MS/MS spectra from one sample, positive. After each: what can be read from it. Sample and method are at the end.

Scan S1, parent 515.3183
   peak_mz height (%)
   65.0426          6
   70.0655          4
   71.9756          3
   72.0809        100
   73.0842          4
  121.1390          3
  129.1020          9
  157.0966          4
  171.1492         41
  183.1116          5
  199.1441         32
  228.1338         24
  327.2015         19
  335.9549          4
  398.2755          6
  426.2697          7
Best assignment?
Ion C23H43N6O7+, likely [M+H]+ of C23H42N6O7; structure open. Class: Carboxylic acids and derivatives. RT 2.0 min.
Possible structures for C23H42N6O7 [M+H]+ (probability): CC(NC(=O)C(NC(=O)C(C)NC(=O)CNC(=O)C(NC(=O)C(N)C(C)C)C(C)C)C(C)C)C(=O)O (in silico), p=13%; none of these, p=87%
Fragment ions: 72.0809: C4H10N+; 129.1020: C6H13N2O+; 157.0966: C7H13N2O2+; 171.1492: C9H19N2O+; 183.1116: C9H15N2O2+; 199.1441: C10H19N2O2+; 228.1338: C10H18N3O3+; 327.2015: C15H27N4O4+; 398.2755: C19H36N5O4+; 426.2697: C20H36N5O5+

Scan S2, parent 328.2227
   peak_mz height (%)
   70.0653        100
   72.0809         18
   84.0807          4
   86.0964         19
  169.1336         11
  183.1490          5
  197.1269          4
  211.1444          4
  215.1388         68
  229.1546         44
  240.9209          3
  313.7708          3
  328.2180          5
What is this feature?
Tentatively Diprotin B, CC(C)CC(NC(=O)C1CCCN1C(=O)C(N)C(C)C)C(=O)O or a related isomer (C16H29N3O4, [M+H]+). Class: Carboxylic acids and derivatives. RT 2.2 min.
Possible structures for C16H29N3O4 [M+H]+ (probability): Diprotin B, CC(C)CC(NC(=O)C1CCCN1C(=O)C(N)C(C)C)C(=O)O, p=30%; CCC(C)C(NC(=O)C1CCCN1C(=O)C(N)C(C)C)C(=O)O, p=11%; none of these, p=59%
Fragment ions: 70.0653: C4H8N+; 72.0809: C4H10N+; 86.0964: C5H12N+; 169.1336: C9H17N2O+; 183.1490: C10H19N2O+; 211.1444: C11H19N2O2+; 215.1388: C10H19N2O3+; 229.1546: C11H21N2O3+

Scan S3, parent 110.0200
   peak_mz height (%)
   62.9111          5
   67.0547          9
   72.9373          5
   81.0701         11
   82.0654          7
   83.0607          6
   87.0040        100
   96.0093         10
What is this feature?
Likely magnesium adduct ion: MgC2H4N3O+. A better scan would help confirm this. RT 2.2 min.

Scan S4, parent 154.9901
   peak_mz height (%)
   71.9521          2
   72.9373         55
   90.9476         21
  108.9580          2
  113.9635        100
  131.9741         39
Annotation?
Likely inorganic or metal-containing ion. RT 2.1 min.

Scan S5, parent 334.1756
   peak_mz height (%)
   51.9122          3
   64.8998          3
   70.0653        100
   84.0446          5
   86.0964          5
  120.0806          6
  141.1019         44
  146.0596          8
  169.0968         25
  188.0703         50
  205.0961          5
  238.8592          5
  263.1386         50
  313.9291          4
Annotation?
[M+H]+ of C17H23N3O4; probably Ala-Pro-Phe, CC(N)C(=O)N1CCCC1C(=O)NC(Cc1ccccc1)C(=O)O or a near isomer. Class: Polypeptides. RT 2.2 min.
Possible structures for C17H23N3O4 [M+H]+ (probability): Ala-Pro-Phe, CC(N)C(=O)N1CCCC1C(=O)NC(Cc1ccccc1)C(=O)O, p=75%; none of these, p=25%
Fragment ions: 70.0653: C4H8N+; 84.0446: C4H6NO+; 86.0964: C5H12N+; 120.0806: C8H10N+; 141.1019: C7H13N2O+; 146.0596: C9H8NO+; 169.0968: C8H13N2O2+; 188.0703: C11H10NO2+; 205.0961: C11H13N2O2+; 263.1386: C14H19N2O3+

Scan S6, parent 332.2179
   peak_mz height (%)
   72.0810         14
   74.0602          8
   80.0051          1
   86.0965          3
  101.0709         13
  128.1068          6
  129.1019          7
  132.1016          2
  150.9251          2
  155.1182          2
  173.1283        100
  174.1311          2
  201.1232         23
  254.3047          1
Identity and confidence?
Ion C15H30N3O5+, likely [M+H]+ of C15H29N3O5; structure open. Class: Carboxylic acids and derivatives. RT 2.1 min.
Possible structures for C15H29N3O5 [M+H]+ (probability): Thr-Val-Leu, CC(C)CC(NC(=O)C(NC(=O)C(N)C(C)O)C(C)C)C(=O)O, p=21%; Thr-Val-Ile, CCC(C)C(NC(=O)C(NC(=O)C(N)C(C)O)C(C)C)C(=O)O, p=9%; none of these, p=70%
Fragment ions: 72.0810: C4H10N+; 74.0602: C3H8NO+; 101.0709: C4H9N2O+; 128.1068: C7H14NO+; 129.1019: C6H13N2O+; 173.1283: C8H17N2O2+; 201.1232: C9H17N2O3+

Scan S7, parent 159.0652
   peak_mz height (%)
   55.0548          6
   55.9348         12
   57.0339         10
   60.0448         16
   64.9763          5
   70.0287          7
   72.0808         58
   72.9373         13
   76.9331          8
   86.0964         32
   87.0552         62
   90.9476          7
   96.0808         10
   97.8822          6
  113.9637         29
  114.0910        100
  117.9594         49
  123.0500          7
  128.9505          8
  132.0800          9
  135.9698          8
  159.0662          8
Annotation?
Likely inorganic or metal-containing ion. A better scan would help confirm this. RT 2.1 min.

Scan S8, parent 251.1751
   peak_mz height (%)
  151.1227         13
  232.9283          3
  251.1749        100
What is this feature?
Tentative composition C14H23N2O2+. RT 2.0 min.
Fragment ions: 151.1227: C9H15N2+; 251.1749: C14H23N2O2+ (precursor)

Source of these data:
Organism: Rattus
Mass spectrometer: Q Exactive
Preparation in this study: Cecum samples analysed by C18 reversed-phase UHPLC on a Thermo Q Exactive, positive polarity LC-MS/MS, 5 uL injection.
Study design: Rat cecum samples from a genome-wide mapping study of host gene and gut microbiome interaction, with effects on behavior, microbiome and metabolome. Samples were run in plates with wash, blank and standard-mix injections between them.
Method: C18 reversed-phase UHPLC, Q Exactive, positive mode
Material: cecum
Title: SEED - Rat Cecum
Tags: SEED, CMI, rat, cecum
